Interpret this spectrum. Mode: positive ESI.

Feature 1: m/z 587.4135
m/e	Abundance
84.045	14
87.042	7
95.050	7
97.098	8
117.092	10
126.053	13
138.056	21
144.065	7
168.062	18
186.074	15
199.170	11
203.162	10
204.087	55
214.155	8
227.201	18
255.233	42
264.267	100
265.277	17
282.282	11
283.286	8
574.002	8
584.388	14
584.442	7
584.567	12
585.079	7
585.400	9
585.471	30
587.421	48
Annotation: Low-mass fragments fit 144.065 C6H10NO3+, 138.056 C7H8NO2+, 95.050 C6H7O+, 84.045 C4H6NO+. Observed at 9.1 min.

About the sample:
Source: Homo sapiens
Mass spectrometer: maXis
Preparation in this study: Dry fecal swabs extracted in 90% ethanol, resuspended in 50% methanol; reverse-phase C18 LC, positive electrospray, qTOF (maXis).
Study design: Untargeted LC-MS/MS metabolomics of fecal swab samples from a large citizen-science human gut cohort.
Material: feces
Clinical group: unhealthy (not otherwise specified)
Extract: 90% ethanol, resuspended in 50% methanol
Title: AmericanGut3K dataset
MassIVE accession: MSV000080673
